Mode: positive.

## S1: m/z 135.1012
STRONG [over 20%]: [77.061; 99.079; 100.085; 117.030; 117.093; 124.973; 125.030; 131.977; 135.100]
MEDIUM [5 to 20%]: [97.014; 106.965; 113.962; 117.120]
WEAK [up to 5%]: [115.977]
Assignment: Composition C6H15O3+; not identified further. This scan alone may not settle the call. It comes off at 55 s.

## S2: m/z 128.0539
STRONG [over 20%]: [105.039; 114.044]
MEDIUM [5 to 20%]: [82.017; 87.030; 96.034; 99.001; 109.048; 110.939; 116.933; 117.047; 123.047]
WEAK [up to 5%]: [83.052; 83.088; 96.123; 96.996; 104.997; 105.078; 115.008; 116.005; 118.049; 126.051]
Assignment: Best ion formula, uncertain: C6H10NS+. This scan alone may not settle the call. Some main peaks are unassigned, so the spectrum may be mixed. It comes off at 53 s.

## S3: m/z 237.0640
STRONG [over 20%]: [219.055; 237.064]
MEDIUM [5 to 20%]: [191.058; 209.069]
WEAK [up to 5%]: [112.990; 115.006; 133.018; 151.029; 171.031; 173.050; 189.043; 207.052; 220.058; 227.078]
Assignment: Likely formula C14H8N2O2 ([M+H]+, ion C14H9N2O2+). This scan alone may not settle the call. It comes off at 49 s.
Chance of each structure for C14H8N2O2 [M+H]+: O=c1[nH]c2cc3c4c(cccc4c2[nH]c1=O)C=C3 22%; O=c1ccc2nc(O)cc3c4ccccc4n1c23 9%; O=c1cccc(C#CC#Cc2cccc(=O)[nH]2)[nH]1 7%; something else 62%
Peak assignments: 209.069 C13H9N2O+; 237.064 C14H9N2O2+ precursor

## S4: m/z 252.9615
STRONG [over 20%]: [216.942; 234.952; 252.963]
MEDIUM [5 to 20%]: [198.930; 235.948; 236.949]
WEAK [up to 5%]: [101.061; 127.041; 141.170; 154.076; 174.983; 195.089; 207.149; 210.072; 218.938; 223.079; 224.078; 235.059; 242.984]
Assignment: Likely inorganic or metal-containing ion. It comes off at 54 s.

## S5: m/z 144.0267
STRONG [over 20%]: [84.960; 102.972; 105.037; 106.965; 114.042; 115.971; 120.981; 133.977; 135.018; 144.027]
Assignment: Likely inorganic or metal-containing ion. It comes off at 58 s.

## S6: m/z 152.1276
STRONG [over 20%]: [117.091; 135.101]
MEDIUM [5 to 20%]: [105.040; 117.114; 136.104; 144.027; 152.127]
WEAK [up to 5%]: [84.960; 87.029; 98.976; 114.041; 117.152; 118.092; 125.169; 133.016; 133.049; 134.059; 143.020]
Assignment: Likely formula C6H14O3 ([M+NH4]+, ion C6H18NO3+). Class: Organooxygen compounds. It comes off at 53 s.
Chance of each structure for C6H14O3 [M+NH4]+: 1,1'-oxydi-2-propanol, CC(O)COCC(C)O 17%; poly(propylene glycol) macromolecule, CC(O)COC(C)CO 12%; 3-(3-hydroxypropoxy)propan-1-ol, OCCCOCCCO 7%; something else 64%
Peak assignments: 117.091 C6H13O2+; 135.101 C6H15O3+; 152.127 C6H18NO3+ precursor

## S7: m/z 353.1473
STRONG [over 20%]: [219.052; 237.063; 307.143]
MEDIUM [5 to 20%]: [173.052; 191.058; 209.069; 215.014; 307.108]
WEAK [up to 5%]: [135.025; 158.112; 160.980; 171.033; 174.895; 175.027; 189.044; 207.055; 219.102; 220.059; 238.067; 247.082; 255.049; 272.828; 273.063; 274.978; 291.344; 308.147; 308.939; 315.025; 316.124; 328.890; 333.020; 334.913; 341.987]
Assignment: Best ion formula, uncertain: C20H21N2O4+. It comes off at 47 s.
Peak assignments: 207.055 C13H7N2O+; 220.059 C11H10NO4+; 237.063 C14H9N2O2+; 307.108 C18H15N2O3+; 307.143 C19H19N2O2+

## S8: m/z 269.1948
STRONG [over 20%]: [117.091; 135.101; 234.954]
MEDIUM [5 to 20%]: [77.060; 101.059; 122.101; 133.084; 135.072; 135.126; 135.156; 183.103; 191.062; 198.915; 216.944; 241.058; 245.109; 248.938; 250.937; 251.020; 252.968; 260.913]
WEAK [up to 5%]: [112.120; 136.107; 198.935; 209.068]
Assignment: Composition C12H29O6+; not identified further. This scan alone may not settle the call. It comes off at 55 s.
Peak assignments: 77.060 C3H9O2+; 101.059 C5H9O2+; 117.091 C6H13O2+; 133.084 C6H13O3+; 135.101 C6H15O3+

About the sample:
Sample origin: Homo sapiens
MS platform: maXis
Method: C18 reverse phase, ESI positive, maXis
Material: facial skin swab
Clinical group: healthy
Extract: ethanol-water 1:1
Title: Shiseido skin samples
